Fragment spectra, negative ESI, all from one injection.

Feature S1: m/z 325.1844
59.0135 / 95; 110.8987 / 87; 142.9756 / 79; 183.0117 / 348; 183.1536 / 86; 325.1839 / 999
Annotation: Best ion formula, uncertain: C18H29O3S-. Class: Benzene and substituted derivatives. This scan alone may not settle the call. RT = 31 s Energy setting: 35.
Possible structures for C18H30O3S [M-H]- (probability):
Dodecylbenzenesulfonic acid, CCCCCCCCCCCCc1ccc(S(=O)(=O)O)cc1: 0.11
2-dodecylbenzenesulfonic acid, CCCCCCCCCCCCc1ccccc1S(=O)(=O)O: 0.05
4-dodecan-3-ylbenzenesulfonic acid, CCCCCCCCCC(CC)c1ccc(S(=O)(=O)O)cc1: 0.05
something else: 0.79

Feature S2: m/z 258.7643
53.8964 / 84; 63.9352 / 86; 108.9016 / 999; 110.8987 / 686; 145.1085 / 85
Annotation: Reads as inorganic or metal-containing ion. RT = 30 s Energy setting: 35.

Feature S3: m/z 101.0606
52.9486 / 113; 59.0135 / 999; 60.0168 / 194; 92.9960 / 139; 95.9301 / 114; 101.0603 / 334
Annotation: C5H9O2-; most likely C5H10O2 as [M-H]-. No structure assigned. This scan alone may not settle the call. RT = 31 s Energy setting: 35.
Possible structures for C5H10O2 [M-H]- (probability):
Isopropyl acetate, CC(=O)OC(C)C: 0.25
Propyl acetate, CCCOC(C)=O: 0.14
isovalerate, CC(C)CC(=O)O: 0.04
pent-4-ene-2,2-diol, C=CCC(C)(O)O: 0.03
something else: 0.54

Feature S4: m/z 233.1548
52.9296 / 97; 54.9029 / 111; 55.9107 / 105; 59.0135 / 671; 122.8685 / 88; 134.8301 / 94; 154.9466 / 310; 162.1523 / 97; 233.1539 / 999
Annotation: Best ion formula, uncertain: C15H21O2-. RT = 31 s Energy setting: 35.

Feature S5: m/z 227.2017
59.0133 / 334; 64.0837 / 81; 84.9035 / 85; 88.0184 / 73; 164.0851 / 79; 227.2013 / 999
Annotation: C14H27O2-; most likely C14H28O2 as [M-H]-. No structure assigned. RT = 29 s Energy setting: 35.
Possible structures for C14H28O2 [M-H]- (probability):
Dodecyl acetate, CCCCCCCCCCCCOC(C)=O: 0.25
dodecan-6-yl acetate, CCCCCCC(CCCCC)OC(C)=O: 0.03
something else: 0.72

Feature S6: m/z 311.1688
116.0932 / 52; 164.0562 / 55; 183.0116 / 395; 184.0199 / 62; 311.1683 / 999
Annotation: Best ion formula, uncertain: C17H27O3S-. Class: Benzene and substituted derivatives. RT = 31 s Energy setting: 35.
Possible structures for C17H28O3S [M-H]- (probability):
4-undecylbenzenesulfonic acid, CCCCCCCCCCCc1ccc(S(=O)(=O)O)cc1: 0.18
4-undecan-3-ylbenzenesulfonic acid, CCCCCCCCC(CC)c1ccc(S(=O)(=O)O)cc1: 0.08
C11-LAS, CCCCCCC(CCCC)c1ccc(S(=O)(=O)O)cc1: 0.06
something else: 0.68

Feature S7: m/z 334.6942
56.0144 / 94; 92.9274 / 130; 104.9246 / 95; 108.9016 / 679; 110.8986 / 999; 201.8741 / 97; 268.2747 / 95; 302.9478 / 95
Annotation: Reads as inorganic or metal-containing ion. This scan alone may not settle the call. RT = 31 s Energy setting: 35.

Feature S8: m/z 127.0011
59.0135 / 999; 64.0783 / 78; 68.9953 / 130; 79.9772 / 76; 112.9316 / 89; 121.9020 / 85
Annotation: Best ion formula, uncertain: C3H2F3O2-. This scan alone may not settle the call. Much of the strong signal is not assigned to this ion. RT = 30 s Energy setting: 35.

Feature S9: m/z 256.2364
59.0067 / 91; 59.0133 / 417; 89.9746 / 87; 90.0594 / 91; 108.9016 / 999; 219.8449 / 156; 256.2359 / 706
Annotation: The ion is C16H31O2-. What was isolated is the M+1 isotope of that ion. The spectrum may be mixed. RT = 31 s Energy setting: 35.

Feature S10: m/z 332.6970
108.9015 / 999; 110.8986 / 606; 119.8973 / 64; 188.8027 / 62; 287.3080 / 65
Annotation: Reads as inorganic or metal-containing ion. RT = 30 s Energy setting: 35.

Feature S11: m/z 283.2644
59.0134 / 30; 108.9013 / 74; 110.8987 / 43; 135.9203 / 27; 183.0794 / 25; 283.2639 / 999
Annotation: Best ion formula, uncertain: C18H35O2-. RT = 29 s Energy setting: 35.

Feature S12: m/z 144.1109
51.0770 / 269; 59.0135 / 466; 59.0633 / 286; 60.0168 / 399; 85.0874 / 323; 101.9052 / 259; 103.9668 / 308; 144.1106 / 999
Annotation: Best ion formula, uncertain: C8H15O2-. What was isolated is the M+1 isotope of that ion. RT = 30 s Energy setting: 35.

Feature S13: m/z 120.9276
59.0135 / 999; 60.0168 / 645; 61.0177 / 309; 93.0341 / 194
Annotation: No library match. Formula: undetermined. The spectrum may be mixed. RT = 29 s Energy setting: 35.

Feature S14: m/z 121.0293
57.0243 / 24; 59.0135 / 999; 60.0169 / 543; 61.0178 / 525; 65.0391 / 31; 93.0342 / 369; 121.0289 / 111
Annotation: C7H5O2-; most likely C7H6O2 as [M-H]-. No structure assigned. RT = 30 s Energy setting: 35.

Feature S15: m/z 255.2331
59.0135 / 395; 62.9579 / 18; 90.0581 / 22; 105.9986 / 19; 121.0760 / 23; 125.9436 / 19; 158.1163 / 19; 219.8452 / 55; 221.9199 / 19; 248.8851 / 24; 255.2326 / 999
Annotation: C16H31O2-; most likely C16H32O2 as [M-H]-. No structure assigned. RT = 28 s Energy setting: 35.

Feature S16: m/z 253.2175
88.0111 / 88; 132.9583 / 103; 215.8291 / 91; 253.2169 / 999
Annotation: Best ion formula, uncertain: C16H29O2-. This scan alone may not settle the call. RT = 30 s Energy setting: 35.

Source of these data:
Source: Vibrio cholerae
Mass spectrometer: Thermo Fusion Orbitrap
Strain: N16961 background
Method: hilic neg
Material: bacterial cells
Data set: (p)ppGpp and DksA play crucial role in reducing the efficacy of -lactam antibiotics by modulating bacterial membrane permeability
